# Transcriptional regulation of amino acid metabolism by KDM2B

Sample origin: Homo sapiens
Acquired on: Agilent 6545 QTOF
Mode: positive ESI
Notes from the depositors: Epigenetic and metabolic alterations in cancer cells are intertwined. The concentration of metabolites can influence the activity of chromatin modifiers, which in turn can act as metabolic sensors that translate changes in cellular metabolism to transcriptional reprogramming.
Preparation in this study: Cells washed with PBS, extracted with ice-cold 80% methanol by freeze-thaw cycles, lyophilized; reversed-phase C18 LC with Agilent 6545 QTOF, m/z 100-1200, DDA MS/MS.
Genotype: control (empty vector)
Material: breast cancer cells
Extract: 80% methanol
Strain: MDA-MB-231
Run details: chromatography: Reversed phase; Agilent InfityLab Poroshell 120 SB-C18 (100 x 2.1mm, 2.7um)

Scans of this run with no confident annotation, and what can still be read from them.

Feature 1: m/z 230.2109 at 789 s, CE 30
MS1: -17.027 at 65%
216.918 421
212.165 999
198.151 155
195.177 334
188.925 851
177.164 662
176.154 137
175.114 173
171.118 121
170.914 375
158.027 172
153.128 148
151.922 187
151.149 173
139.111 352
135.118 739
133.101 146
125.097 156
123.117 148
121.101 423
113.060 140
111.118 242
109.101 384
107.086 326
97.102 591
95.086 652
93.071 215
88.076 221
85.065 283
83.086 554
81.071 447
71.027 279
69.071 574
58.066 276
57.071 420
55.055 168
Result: The ion is C13H28NO2+. Estimated probability 1.00.
Peak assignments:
m/z 55.055 C4H7+
m/z 57.071 C4H9+
m/z 69.071 C5H9+
m/z 81.071 C6H9+
m/z 83.086 C6H11+
m/z 85.065 C5H9O+
m/z 93.071 C7H9+
m/z 95.086 C7H11+
m/z 97.102 C7H13+
m/z 107.086 C8H11+
m/z 109.101 C8H13+
m/z 111.118 C8H15+
m/z 113.060 C6H9O2+
m/z 121.101 C9H13+
m/z 123.117 C9H15+
m/z 125.097 C8H13O+
m/z 135.118 C10H15+ loss of C3H13NO2
m/z 151.149 C11H19+ loss of C2H9NO2
m/z 153.128 C10H17O+ loss of C3H11NO
m/z 177.164 C13H21+ loss of 2 H2O + NH3

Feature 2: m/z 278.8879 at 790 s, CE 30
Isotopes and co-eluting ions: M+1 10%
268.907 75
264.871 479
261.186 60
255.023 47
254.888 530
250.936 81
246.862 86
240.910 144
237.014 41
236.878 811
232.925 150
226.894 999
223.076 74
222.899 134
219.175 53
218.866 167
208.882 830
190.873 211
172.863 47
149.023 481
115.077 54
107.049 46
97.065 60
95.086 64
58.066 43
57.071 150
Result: Reads as inorganic or metal-containing ion. Estimated probability 0.80.

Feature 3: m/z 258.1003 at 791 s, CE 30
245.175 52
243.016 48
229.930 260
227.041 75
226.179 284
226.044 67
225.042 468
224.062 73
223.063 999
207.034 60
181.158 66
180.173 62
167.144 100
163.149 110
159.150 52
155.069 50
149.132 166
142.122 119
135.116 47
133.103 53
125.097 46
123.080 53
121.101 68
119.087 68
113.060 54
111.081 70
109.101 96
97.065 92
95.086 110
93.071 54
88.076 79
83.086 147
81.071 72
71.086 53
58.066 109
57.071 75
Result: Reads as siloxane background ion. Estimated probability 0.95.

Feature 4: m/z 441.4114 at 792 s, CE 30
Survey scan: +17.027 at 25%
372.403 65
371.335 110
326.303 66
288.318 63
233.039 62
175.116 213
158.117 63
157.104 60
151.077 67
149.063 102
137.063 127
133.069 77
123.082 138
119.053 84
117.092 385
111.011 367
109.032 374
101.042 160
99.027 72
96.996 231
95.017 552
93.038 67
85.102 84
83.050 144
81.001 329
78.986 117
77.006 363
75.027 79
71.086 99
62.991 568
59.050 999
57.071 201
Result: By mass alone: 117.092 C6H13O2+, 85.102 C6H13+, 83.050 C5H7O+, 71.086 C5H11+.

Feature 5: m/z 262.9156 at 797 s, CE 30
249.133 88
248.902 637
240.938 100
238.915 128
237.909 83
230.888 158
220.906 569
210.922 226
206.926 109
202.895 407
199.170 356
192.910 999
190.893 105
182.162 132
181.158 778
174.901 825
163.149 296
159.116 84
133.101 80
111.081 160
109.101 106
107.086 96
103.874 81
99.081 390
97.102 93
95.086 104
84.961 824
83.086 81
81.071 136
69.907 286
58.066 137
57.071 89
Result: Reads as inorganic or metal-containing ion. Estimated probability 0.80. The spectrum may be mixed.

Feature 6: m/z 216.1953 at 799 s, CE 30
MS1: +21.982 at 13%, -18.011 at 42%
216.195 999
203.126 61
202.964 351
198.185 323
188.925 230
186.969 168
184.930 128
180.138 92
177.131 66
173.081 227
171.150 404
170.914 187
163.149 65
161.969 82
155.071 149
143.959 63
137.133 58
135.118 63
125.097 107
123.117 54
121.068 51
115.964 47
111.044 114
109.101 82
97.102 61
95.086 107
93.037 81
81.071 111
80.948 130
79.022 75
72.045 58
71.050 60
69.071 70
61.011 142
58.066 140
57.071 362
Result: The ion is C12H26NO2+. Some main peaks are unassigned, so the spectrum may be mixed.

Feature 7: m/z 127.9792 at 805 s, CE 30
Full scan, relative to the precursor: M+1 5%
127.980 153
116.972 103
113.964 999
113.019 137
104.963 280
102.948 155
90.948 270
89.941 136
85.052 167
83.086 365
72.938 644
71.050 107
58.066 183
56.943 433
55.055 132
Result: Reads as inorganic or metal-containing ion. Estimated probability 0.80.

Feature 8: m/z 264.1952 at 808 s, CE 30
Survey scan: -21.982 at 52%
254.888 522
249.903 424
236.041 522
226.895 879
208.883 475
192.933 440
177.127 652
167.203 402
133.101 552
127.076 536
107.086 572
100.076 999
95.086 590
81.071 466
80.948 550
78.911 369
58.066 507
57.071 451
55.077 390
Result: [M+H]+ of C16H25NO2; best candidate, uncertain: Cyclexanone, O=C1CCCC1(CCN1CCOCC1)C1=CCCC1.

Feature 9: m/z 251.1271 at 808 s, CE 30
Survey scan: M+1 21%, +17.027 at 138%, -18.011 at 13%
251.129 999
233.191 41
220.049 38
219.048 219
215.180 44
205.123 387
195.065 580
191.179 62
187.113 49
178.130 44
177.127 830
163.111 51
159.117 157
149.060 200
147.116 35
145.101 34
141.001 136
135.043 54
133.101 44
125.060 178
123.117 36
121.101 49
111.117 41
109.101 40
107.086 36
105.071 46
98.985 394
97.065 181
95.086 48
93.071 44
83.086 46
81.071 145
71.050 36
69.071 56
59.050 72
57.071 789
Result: Ion C14H19O4+, likely [M+H]+ of C14H18O4; structure open. Estimated probability 0.96.
Peak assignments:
m/z 57.071 C4H9+
m/z 59.050 C3H7O+
m/z 69.071 C5H9+
m/z 71.050 C4H7O+
m/z 81.071 C6H9+
m/z 83.086 C6H11+
m/z 93.071 C7H9+
m/z 95.086 C7H11+
m/z 97.065 C6H9O+
m/z 105.071 C8H9+
m/z 107.086 C8H11+
m/z 109.101 C8H13+
m/z 111.117 C8H15+
m/z 121.101 C9H13+
m/z 123.117 C9H15+
m/z 125.060 C7H9O2+
m/z 133.101 C10H13+
m/z 145.101 C11H13+
m/z 149.060 C9H9O2+
m/z 159.117 C12H15+ loss of C2H4O4
m/z 187.113 C13H15O+ loss of CH2O2 + H2O
m/z 195.065 C10H11O4+ loss of C4H8
m/z 205.123 C13H17O2+ loss of CH2O2
m/z 251.129 C14H19O4+ precursor

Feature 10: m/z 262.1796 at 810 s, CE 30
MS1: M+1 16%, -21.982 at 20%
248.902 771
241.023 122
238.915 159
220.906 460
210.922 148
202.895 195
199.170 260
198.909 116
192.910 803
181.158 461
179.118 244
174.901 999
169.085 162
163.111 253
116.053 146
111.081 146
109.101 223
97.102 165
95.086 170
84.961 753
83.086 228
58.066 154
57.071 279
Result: Ion formula probably C16H24NO2+. This scan alone may not settle the call. Some main peaks are unassigned, so the spectrum may be mixed.

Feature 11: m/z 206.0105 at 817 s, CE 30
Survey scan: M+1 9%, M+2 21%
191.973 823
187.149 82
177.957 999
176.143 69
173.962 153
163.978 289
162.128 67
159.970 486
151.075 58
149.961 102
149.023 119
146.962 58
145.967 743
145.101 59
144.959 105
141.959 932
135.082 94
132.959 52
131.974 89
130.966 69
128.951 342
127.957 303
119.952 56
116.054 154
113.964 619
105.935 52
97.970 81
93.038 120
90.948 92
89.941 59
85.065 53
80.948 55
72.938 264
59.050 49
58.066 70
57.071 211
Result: Reads as inorganic or metal-containing ion. Estimated probability 0.80.

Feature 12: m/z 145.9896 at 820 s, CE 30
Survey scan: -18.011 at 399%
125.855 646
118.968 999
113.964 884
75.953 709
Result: Reads as inorganic or metal-containing ion. Estimated probability 0.65.

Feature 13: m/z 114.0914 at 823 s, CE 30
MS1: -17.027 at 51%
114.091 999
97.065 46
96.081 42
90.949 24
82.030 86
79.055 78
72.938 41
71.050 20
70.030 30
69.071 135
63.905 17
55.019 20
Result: Likely Caprolactam, OC1=NCCCCC1 (C6H11NO, [M+H]+). Estimated probability 0.75.
Candidates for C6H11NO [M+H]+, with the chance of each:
Caprolactam, OC1=NCCCCC1, p=0.75
not listed, p=0.25
Peak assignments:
m/z 55.019 C3H3O+ loss of C3H9N
m/z 69.071 C5H9+ loss of CH3NO
m/z 70.030 C3H4NO+ loss of C3H8
m/z 71.050 C4H7O+ loss of C2H5N
m/z 79.055 C6H7+ loss of H2O + NH3
m/z 96.081 C6H10N+ loss of H2O
m/z 97.065 C6H9O+ loss of NH3
m/z 114.091 C6H12NO+ precursor

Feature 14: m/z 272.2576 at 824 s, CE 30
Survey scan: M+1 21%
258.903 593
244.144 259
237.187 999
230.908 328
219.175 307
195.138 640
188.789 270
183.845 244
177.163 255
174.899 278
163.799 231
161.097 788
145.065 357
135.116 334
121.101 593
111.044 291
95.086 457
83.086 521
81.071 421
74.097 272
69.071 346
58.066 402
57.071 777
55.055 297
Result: The ion is C16H34NO2+.

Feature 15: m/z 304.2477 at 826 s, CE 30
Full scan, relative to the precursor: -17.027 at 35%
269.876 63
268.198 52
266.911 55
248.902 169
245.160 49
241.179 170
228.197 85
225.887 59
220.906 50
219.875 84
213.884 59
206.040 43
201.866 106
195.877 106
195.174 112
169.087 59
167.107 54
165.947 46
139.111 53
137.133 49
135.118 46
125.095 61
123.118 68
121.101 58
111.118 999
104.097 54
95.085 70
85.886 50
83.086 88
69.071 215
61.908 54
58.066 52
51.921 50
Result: Ion formula probably C16H34NO4+. Estimated probability 0.86.
Candidates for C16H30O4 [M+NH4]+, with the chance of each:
2,2,4-Trimethyl-1,3-pentadienol diisobutyrate, CC(C)C(=O)OCC(C)(C)C(OC(=O)C(C)C)C(C)C, p=0.30
not listed, p=0.70
Peak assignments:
m/z 58.066 C3H8N+
m/z 69.071 C5H9+
m/z 83.086 C6H11+
m/z 95.085 C7H11+
m/z 111.118 C8H15+
m/z 121.101 C9H13+
m/z 123.118 C9H15+
m/z 135.118 C10H15+
m/z 137.133 C10H17+
m/z 139.111 C9H15O+
m/z 167.107 C10H15O2+
m/z 228.197 C13H26NO2+ loss of C3H8O2
